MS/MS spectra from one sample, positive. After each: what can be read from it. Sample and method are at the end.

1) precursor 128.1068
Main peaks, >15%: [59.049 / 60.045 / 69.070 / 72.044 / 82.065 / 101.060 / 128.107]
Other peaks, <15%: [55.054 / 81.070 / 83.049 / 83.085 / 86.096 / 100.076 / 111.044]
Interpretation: Ion formula C7H14NO+; adduct and structure open. It comes off at 177 s.
Peak assignments: 55.054 = C4H7+ (loss of C3H7NO) | 59.049 = C3H7O+ (loss of C4H7N) | 60.045 = C2H6NO+ (loss of C5H8) | 69.070 = C5H9+ (loss of C2H5NO) | 72.044 = C3H6NO+ (loss of C4H8) | 81.070 = C6H9+ (loss of CH5NO) | 82.065 = C5H8N+ (loss of C2H6O) | 83.049 = C5H7O+ (loss of C2H7N) | 83.085 = C6H11+ (loss of CH3NO) | 86.096 = C5H12N+ (loss of C2H2O) | 100.076 = C5H10NO+ (loss of C2H4) | 128.107 = C7H14NO+ precursor

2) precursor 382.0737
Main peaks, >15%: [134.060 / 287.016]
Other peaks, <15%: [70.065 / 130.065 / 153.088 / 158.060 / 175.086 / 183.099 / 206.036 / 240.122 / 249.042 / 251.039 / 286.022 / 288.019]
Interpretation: Tentative composition C14H20Cl2N3O5+. The selected precursor is its M+2 isotope peak. It comes off at 188 s.

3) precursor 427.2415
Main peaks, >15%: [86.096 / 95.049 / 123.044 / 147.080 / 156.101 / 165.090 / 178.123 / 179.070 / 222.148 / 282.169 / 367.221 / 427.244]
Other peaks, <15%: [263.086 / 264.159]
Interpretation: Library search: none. Tentative formulas, best first: C21H35N2O7+ 0.49. Precursor loses C2H4O2 to 367.221. Small ions: 156.101 C8H14NO2+, 123.044 C7H7O2+, 95.049 C6H7O+, 86.096 C5H12N+. Commonly read as 86.096 (leucine or isoleucine immonium), though other structures fit. It comes off at 200 s.

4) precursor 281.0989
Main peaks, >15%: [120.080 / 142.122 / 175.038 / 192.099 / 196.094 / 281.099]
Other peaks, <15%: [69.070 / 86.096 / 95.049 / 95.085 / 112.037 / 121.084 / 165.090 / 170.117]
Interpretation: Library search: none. No confident formula. Small ions: 120.080 C8H10N+, 95.085 C7H11+, 95.049 C6H7O+, 86.096 C5H12N+, 69.070 C5H9+. Commonly read as 120.080 (phenylalanine immonium), 86.096 (leucine or isoleucine immonium), though other structures fit. It comes off at 183 s.

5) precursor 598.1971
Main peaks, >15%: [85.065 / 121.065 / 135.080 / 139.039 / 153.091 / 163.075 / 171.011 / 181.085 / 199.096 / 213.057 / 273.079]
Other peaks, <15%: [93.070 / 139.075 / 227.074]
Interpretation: C24H40NO12S2+; most likely C12H18O6S as [2M+NH4]+. No structure assigned. This ion alone may not settle the call. It comes off at 193 s.
Peak assignments: 85.065 = C5H9O+ | 93.070 = C7H9+ | 121.065 = C8H9O+ | 135.080 = C9H11O+ | 139.039 = C7H7O3+ | 139.075 = C8H11O2+ | 153.091 = C9H13O2+ | 163.075 = C10H11O2+ | 171.011 = C7H7O3S+ | 181.085 = C10H13O3+ | 199.096 = C10H15O4+ | 227.074 = C11H15O3S+ | 273.079 = C12H17O5S+

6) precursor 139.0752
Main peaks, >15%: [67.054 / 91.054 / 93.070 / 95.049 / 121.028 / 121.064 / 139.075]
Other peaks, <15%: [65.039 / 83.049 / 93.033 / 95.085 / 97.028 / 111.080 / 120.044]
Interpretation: Ion formula C8H11O2+; adduct and structure open. Possibly formed in the source. It comes off at 190 s.
Peak assignments: 65.039 = C5H5+ (loss of C3H6O2) | 67.054 = C5H7+ (loss of C3H4O2) | 83.049 = C5H7O+ (loss of C3H4O) | 91.054 = C7H7+ (loss of CH4O2) | 93.033 = C6H5O+ (loss of C2H6O) | 93.070 = C7H9+ (loss of CH2O2) | 95.049 = C6H7O+ (loss of C2H4O) | 95.085 = C7H11+ (loss of CO2) | 97.028 = C5H5O2+ (loss of C3H6) | 111.080 = C7H11O+ (loss of CO) | 121.064 = C8H9O+ (loss of H2O) | 139.075 = C8H11O2+ precursor

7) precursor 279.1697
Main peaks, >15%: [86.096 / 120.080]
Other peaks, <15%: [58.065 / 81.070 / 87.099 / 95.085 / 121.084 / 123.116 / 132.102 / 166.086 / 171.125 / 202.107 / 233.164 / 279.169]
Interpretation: [M+H]+ of C15H22N2O3; a weak lead is H-Phe-Leu-OH, CC(C)CC(NC(=O)C(N)Cc1ccccc1)C(=O)O or something close to it. Likely class: Carboxylic acids and derivatives. It comes off at 180 s.
Peak assignments: 58.065 = C3H8N+ | 86.096 = C5H12N+ (loss of C10H11NO3) | 120.080 = C8H10N+ (loss of C7H13NO3) | 166.086 = C9H12NO2+ (loss of C6H11NO) | 279.169 = C15H23N2O3+ precursor

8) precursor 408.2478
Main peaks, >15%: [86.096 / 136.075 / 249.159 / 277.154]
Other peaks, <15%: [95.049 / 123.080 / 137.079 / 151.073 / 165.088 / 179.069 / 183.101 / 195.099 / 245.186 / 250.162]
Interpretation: [M+H]+ of C21H33N3O5; a weak lead is Tyr-Leu-Ile, CCC(C)C(NC(=O)C(CC(C)C)NC(=O)C(N)Cc1ccc(O)cc1)C(=O)O or something close to it. It comes off at 200 s.
Peak assignments: 86.096 = C5H12N+ | 95.049 = C6H7O+ | 123.080 = C8H11O+ | 136.075 = C8H10NO+ | 179.069 = C10H11O3+ | 183.101 = C10H15O3+ | 245.186 = C12H25N2O3+ (loss of C9H9NO2) | 249.159 = C14H21N2O2+ (loss of C7H13NO3) | 277.154 = C15H21N2O3+ (loss of C6H13NO2)
Chance of each structure for C21H33N3O5 [M+H]+: Tyr-Leu-Leu, CC(C)CC(NC(=O)C(CC(C)C)NC(=O)C(N)Cc1ccc(O)cc1)C(=O)O, p=4% | Tyr-Leu-Ile, CCC(C)C(NC(=O)C(CC(C)C)NC(=O)C(N)Cc1ccc(O)cc1)C(=O)O, p=4% | Neurotensin 11-13, CCC(C)C(NC(=O)C(N)Cc1ccc(O)cc1)C(=O)NC(CC(C)C)C(=O)O, p=3% | Leu-Tyr-Ile, CCC(C)C(NC(=O)C(Cc1ccc(O)cc1)NC(=O)C(N)CC(C)C)C(=O)O, p=3% | none of these, p=86%

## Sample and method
Organism: Alternaria
Instrument: Q Exactive
This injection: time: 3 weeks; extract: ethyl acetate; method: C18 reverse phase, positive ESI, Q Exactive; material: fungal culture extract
Project: Chemical and Genetic Fungal Diversity
